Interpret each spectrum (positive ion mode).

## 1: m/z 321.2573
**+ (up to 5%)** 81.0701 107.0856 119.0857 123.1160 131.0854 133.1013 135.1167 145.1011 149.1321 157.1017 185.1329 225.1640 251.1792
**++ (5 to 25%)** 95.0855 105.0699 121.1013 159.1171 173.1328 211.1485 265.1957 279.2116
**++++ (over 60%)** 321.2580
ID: Tentative composition C24H33+. A better scan would help confirm this. Estimated probability 0.85. RT 5.6 min.
Peak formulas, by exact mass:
  m/z 321.2580 C24H33+ precursor
  m/z 279.2116 C21H27+ (C3H6 lost)
  m/z 265.1957 C20H25+ (C4H8 lost)
  m/z 251.1792 C19H23+ (C5H10 lost)
  m/z 225.1640 C17H21+ (C7H12 lost)
  m/z 211.1485 C16H19+
  m/z 185.1329 C14H17+
  m/z 173.1328 C13H17+
  m/z 159.1171 C12H15+
  m/z 157.1017 C12H13+
  m/z 149.1321 C11H17+
  m/z 145.1011 C11H13+
  m/z 135.1167 C10H15+
  m/z 133.1013 C10H13+
  m/z 131.0854 C10H11+
  m/z 121.1013 C9H13+
  m/z 119.0857 C9H11+
  m/z 107.0856 C8H11+
  m/z 105.0699 C8H9+
  m/z 95.0855 C7H11+
  m/z 81.0701 C6H9+
Candidates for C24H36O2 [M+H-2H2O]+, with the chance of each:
  26% CC12CCC(O)CC1=CC(O)C1C2CCC2(C)C(C3=CCCC3)CCC12
  5% CC#CC(C)(O)C1CCC2C3CC=C4CC(O)CCC4(C)C3CCC21C
  5% CC12CCC(C3=CCCC3)CC1=CC(O)C1C2CCC2(C)C(O)CCC12
  3% C=CCC1(O)CC2C3CC=C4CC(O)CCC4(C)C3CCC2(C)C1=CC
  61% not listed

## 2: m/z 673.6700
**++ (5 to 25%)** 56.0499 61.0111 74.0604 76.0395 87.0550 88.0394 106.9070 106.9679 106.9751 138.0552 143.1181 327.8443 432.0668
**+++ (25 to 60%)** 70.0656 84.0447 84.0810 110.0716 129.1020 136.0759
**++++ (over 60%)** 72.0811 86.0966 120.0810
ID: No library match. No confident formula. Small ions: 143.1181 C7H15N2O+, 138.0552 C7H8NO2+, 136.0759 C8H10NO+, 120.0810 C8H10N+, 110.0716 C5H8N3+, 88.0394 C3H6NO2+, 87.0550 C3H7N2O+, 86.0966 C5H12N+, 84.0810 C5H10N+, 84.0447 C4H6NO+, 76.0395 C2H6NO2+, 74.0604 C3H8NO+, 72.0811 C4H10N+, 70.0656 C4H8N+, 56.0499 C3H6N+. RT 5.4 min.

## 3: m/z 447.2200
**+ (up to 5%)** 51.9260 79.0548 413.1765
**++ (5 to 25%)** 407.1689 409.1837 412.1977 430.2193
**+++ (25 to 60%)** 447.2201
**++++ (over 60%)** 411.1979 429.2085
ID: Tentative composition C26H28FN4O2+. A better scan would help confirm this. Estimated probability 0.73. RT 5.6 min.
Peak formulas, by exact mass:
  m/z 447.2201 C26H28FN4O2+ precursor
  m/z 429.2085 C26H26FN4O+ (H2O lost)
  m/z 413.1765 C25H22FN4O+ (CH6O lost)
  m/z 411.1979 C26H24FN4+ (2 H2O lost)

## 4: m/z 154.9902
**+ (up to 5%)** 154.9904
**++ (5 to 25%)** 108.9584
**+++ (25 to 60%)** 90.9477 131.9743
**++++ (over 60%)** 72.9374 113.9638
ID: Reads as inorganic or metal-containing ion. Estimated probability 0.80. RT 5.6 min.

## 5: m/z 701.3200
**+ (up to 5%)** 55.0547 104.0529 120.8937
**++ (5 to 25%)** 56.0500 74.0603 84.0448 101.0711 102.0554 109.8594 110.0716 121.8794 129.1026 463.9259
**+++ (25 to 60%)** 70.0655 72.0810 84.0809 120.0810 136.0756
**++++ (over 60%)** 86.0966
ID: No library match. Ranked ion formulas (unconfirmed): C26H49N6O16+ (score 0.33, explains 85%). Small ions: 136.0756 C8H10NO+, 129.1026 C6H13N2O+, 120.0810 C8H10N+, 110.0716 C5H8N3+, 102.0554 C4H8NO2+, 101.0711 C4H9N2O+, 86.0966 C5H12N+, 84.0809 C5H10N+, 84.0448 C4H6NO+, 74.0603 C3H8NO+, 72.0810 C4H10N+, 70.0655 C4H8N+, 56.0500 C3H6N+. RT 5.7 min.

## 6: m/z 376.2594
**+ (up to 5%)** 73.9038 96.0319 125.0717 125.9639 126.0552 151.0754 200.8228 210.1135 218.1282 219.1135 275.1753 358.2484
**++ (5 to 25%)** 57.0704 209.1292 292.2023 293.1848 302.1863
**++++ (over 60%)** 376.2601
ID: [M+H]+ of C21H33N3O3, probably CC(C)(C)C(=O)Nc1cc(NC(=O)C(C)(C)C)cc(NC(=O)C(C)(C)C)c1. Likely class: Benzene and substituted derivatives. Estimated probability 0.74. RT 5.3 min.
Peak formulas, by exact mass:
  m/z 376.2601 C21H34N3O3+ precursor
  m/z 358.2484 C21H32N3O2+ (H2O lost)
  m/z 302.1863 C17H24N3O2+ (C4H10O lost)
  m/z 292.2023 C16H26N3O2+ from *Nc1cc(NC(=O)C(C)(C)C)cc(NC(=O)C(C)(C)C)c1
  m/z 275.1753 C16H23N2O2+ from *c1cc(NC(=O)C(C)(C)C)cc(NC(=O)C(C)(C)C)c1
  m/z 219.1135 C12H15N2O2+
  m/z 218.1282 C12H16N3O+
  m/z 210.1135 C11H16NO3+
  m/z 209.1292 C11H17N2O2+
  m/z 151.0754 C9H11O2+
  m/z 126.0552 C6H8NO2+
  m/z 57.0704 C4H9+ from *C(C)(C)C
Candidates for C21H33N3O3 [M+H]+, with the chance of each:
  74% CC(C)(C)C(=O)Nc1cc(NC(=O)C(C)(C)C)cc(NC(=O)C(C)(C)C)c1
  26% not listed

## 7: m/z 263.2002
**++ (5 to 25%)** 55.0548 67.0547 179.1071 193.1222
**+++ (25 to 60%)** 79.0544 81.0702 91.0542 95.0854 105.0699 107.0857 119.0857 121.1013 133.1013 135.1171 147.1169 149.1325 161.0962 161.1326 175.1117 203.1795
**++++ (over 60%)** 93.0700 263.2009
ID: Tentatively the lipid FA 17:3;O (C17H28O3, [M+H-H2O]+). Estimated probability 0.69. RT 5.7 min.
Peak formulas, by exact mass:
  m/z 263.2009 C17H27O2+ precursor
  m/z 203.1795 C15H23+ (C2H4O2 lost)
  m/z 193.1222 C12H17O2+ (C5H10 lost)
  m/z 179.1071 C11H15O2+ (C6H12 lost)
  m/z 175.1117 C12H15O+ (C5H12O lost)
  m/z 161.1326 C12H17+
  m/z 161.0962 C11H13O+
  m/z 149.1325 C11H17+
  m/z 147.1169 C11H15+
  m/z 135.1171 C10H15+
  m/z 133.1013 C10H13+
  m/z 121.1013 C9H13+
  m/z 119.0857 C9H11+
  m/z 107.0857 C8H11+
  m/z 105.0699 C8H9+
  m/z 95.0854 C7H11+
  m/z 93.0700 C7H9+
  m/z 91.0542 C7H7+
  m/z 81.0702 C6H9+
  m/z 79.0544 C6H7+
  m/z 67.0547 C5H7+
  m/z 55.0548 C4H7+

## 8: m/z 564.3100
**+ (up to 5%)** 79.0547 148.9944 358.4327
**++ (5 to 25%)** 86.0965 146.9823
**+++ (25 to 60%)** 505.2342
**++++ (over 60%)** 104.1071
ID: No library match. No confident formula. Small ions: 104.1071 C5H14NO+, 86.0965 C5H12N+. RT 5.7 min.

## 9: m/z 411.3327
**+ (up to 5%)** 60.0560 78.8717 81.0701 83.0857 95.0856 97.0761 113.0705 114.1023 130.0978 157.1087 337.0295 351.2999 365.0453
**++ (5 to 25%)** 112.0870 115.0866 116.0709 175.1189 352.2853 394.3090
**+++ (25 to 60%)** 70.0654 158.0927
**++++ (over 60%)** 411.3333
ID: Tentatively the lipid FA 16:1 amide of arginine (C22H42N4O3, [M+H]+). Estimated probability 0.78. RT 5.6 min.
Peak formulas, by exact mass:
  m/z 411.3333 C22H43N4O3+ precursor
  m/z 352.2853 C21H38NO3+ (CH5N3 lost)
  m/z 351.2999 C21H39N2O2+ (CH4N2O lost)
  m/z 175.1189 C6H15N4O2+
  m/z 158.0927 C6H12N3O2+
  m/z 157.1087 C6H13N4O+
  m/z 130.0978 C5H12N3O+
  m/z 116.0709 C5H10NO2+
  m/z 115.0866 C5H11N2O+
  m/z 114.1023 C5H12N3+
  m/z 112.0870 C5H10N3+
  m/z 97.0761 C5H9N2+
  m/z 95.0856 C7H11+
  m/z 83.0857 C6H11+
  m/z 81.0701 C6H9+
  m/z 70.0654 C4H8N+

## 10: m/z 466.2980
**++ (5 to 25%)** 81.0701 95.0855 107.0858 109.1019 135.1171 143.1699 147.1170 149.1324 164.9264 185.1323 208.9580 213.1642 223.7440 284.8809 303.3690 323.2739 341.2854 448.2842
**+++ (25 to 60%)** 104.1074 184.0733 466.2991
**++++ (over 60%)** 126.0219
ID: Likely Taurolithocholic acid, CC(CCC(=O)NCCS(=O)(=O)O)C1CCC2C3CCC4CC(O)CCC4(C)C3CCC12C or a close isomer (C26H45NO5S, [M+H-H2O]+). Likely class: Steroids and steroid derivatives. Estimated probability 0.86. RT 5.3 min.
Peak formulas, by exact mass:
  m/z 466.2991 C26H44NO4S+ precursor
  m/z 341.2854 C24H37O+
  m/z 323.2739 C24H35+
  m/z 213.1642 C16H21+
  m/z 185.1323 C14H17+
  m/z 184.0733 C9H12O4+•
  m/z 149.1324 C11H17+
  m/z 147.1170 C11H15+
  m/z 135.1171 C10H15+
  m/z 126.0219 C2H8NO3S+
  m/z 109.1019 C8H13+
  m/z 107.0858 C8H11+
  m/z 104.1074 C5H14NO+
  m/z 95.0855 C7H11+
  m/z 81.0701 C6H9+
Candidates, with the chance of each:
  26% Taurolithocholic acid, CC(CCC(=O)NCCS(=O)(=O)O)C1CCC2C3CCC4CC(O)CCC4(C)C3CCC12C as [M+H-H2O]+
  8% CC(CCC(=O)O)C1CCC2C3CCC4CC(NCCS(=O)(=O)O)CCC4(C)C3CCC12C as [M+H-H2O]+
  3% CC(CCC(=O)NCCS(=O)(=O)O)C1CCC2C3CCC4CC(O)CCC4(C)C3CC(C)C12 as [M+H-H2O]+
  3% CC(CCC(=O)NCCS(=O)(=O)O)C1CCC2C3C=CC4CCCCC4(C)C3CCC12C as [M+H]+ (in silico)
  60% not listed

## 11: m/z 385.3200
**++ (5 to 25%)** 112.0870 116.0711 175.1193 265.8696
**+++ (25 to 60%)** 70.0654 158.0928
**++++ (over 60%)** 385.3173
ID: [M+H]+ of C20H40N4O3; a weak lead is C14:0 N-Acyl Arginine, CCCCCCCCCCCCCC(=O)NC(CCCN=C(N)N)C(=O)O or something close to it. Estimated probability 0.56. RT 5.4 min.
Peak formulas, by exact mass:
  m/z 385.3173 C20H41N4O3+ precursor
  m/z 175.1193 C6H15N4O2+
  m/z 158.0928 C6H12N3O2+
  m/z 116.0711 C5H10NO2+
  m/z 112.0870 C5H10N3+
  m/z 70.0654 C4H8N+

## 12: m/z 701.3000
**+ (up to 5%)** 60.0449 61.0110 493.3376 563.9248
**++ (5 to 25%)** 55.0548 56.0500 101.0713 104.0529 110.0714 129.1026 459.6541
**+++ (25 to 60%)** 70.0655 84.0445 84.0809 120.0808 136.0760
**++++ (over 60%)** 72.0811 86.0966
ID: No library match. No confident formula. Small ions: 136.0760 C8H10NO+, 129.1026 C6H13N2O+, 120.0808 C8H10N+, 110.0714 C5H8N3+, 101.0713 C4H9N2O+, 86.0966 C5H12N+, 84.0809 C5H10N+, 84.0445 C4H6NO+, 72.0811 C4H10N+, 70.0655 C4H8N+, 56.0500 C3H6N+, 55.0548 C4H7+. RT 5.6 min.

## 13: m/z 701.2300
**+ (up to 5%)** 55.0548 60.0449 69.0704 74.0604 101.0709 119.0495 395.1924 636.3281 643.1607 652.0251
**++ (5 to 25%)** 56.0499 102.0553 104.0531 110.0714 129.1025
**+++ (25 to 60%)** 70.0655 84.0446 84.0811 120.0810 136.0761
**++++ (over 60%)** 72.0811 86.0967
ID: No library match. Ranked ion formulas (unconfirmed): C32H37N4O14+ (score 0.08, explains 89%). Small ions: 136.0761 C8H10NO+, 129.1025 C6H13N2O+, 120.0810 C8H10N+, 110.0714 C5H8N3+, 102.0553 C4H8NO2+, 86.0967 C5H12N+, 84.0811 C5H10N+, 84.0446 C4H6NO+, 72.0811 C4H10N+, 70.0655 C4H8N+, 56.0499 C3H6N+. RT 5.5 min.

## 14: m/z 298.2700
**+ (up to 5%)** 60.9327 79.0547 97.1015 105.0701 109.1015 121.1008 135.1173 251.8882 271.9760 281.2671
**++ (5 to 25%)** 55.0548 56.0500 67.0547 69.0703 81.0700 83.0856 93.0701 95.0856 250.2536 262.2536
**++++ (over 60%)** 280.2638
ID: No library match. No confident formula. Small ions: 95.0856 C7H11+, 93.0701 C7H9+, 83.0856 C6H11+, 81.0700 C6H9+, 69.0703 C5H9+, 67.0547 C5H7+, 56.0500 C3H6N+, 55.0548 C4H7+. RT 5.4 min.

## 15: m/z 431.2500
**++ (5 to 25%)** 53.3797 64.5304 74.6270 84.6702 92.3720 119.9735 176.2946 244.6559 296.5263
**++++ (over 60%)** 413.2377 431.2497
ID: Composition C28H32FN2O+; not identified further. A better scan would help confirm this. RT 5.7 min.

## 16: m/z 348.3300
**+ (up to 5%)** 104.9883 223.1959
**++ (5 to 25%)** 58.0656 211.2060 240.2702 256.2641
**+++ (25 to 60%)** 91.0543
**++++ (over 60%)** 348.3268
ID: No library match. No confident formula. Small ions: 91.0543 C7H7+, 58.0656 C3H8N+. RT 5.4 min.

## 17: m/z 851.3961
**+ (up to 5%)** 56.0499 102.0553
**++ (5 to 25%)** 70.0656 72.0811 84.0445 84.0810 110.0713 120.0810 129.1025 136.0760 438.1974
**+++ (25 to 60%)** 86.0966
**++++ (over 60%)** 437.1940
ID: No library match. No confident formula. Small ions: 136.0760 C8H10NO+, 129.1025 C6H13N2O+, 120.0810 C8H10N+, 110.0713 C5H8N3+, 86.0966 C5H12N+, 84.0810 C5H10N+, 84.0445 C4H6NO+, 72.0811 C4H10N+, 70.0656 C4H8N+. RT 5.5 min.

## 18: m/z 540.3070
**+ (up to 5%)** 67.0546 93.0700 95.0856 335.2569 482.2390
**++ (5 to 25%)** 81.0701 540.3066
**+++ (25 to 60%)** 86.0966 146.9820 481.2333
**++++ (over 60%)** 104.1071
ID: Likely formula C26H48NO7P ([M+Na]+, ion C26H48NNaO7P+). Likely class: Glycerophospholipids. A better scan would help confirm this. Estimated probability 0.88. RT 5.7 min.
Peak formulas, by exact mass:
  m/z 540.3066 C26H48NNaO7P+ precursor
  m/z 481.2333 C23H39NaO7P+ (C3H9N lost)
  m/z 146.9820 C2H5NaO4P+
  m/z 104.1071 C5H14NO+
  m/z 86.0966 C5H12N+
  m/z 81.0701 C6H9+

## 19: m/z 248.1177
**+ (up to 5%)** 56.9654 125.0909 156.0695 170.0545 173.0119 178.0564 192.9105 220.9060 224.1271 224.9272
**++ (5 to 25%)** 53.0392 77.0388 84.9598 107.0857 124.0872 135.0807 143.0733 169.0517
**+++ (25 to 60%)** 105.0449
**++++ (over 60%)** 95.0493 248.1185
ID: Composition C16H14N3+; not identified further. RT 5.5 min.

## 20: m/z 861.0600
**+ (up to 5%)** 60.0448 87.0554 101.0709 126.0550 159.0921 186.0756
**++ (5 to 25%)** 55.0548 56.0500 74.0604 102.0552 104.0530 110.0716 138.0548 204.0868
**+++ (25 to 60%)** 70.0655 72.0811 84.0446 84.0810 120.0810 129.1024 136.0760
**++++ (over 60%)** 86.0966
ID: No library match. No confident formula. Small ions: 138.0548 C7H8NO2+, 136.0760 C8H10NO+, 129.1024 C6H13N2O+, 120.0810 C8H10N+, 110.0716 C5H8N3+, 102.0552 C4H8NO2+, 86.0966 C5H12N+, 84.0810 C5H10N+, 84.0446 C4H6NO+, 74.0604 C3H8NO+, 72.0811 C4H10N+, 70.0655 C4H8N+, 56.0500 C3H6N+, 55.0548 C4H7+. RT 5.2 min.

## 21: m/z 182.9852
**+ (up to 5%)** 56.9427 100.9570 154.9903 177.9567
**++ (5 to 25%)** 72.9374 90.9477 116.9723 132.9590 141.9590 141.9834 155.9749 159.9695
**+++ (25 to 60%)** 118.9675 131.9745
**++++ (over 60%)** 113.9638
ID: Reads as inorganic or metal-containing ion. Estimated probability 0.80. RT 5.7 min.

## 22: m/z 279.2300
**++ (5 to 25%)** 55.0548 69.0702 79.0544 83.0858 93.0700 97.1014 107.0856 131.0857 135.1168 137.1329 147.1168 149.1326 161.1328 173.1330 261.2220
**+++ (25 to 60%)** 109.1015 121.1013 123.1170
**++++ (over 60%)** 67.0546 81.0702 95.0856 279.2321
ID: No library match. No confident formula. Small ions: 149.1326 C11H17+, 147.1168 C11H15+, 135.1168 C10H15+, 107.0856 C8H11+, 97.1014 C7H13+, 95.0856 C7H11+, 93.0700 C7H9+, 83.0858 C6H11+, 79.0544 C6H7+, 69.0702 C5H9+, 67.0546 C5H7+, 55.0548 C4H7+. RT 5.3 min.

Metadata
Organism: Mus musculus
Mass spectrometer: Q Exactive
Method: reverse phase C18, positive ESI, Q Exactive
Extract: methanol-water (1:1)
Material: ileum
Title: ABX 3D Mouse Plates 1-16
Accession: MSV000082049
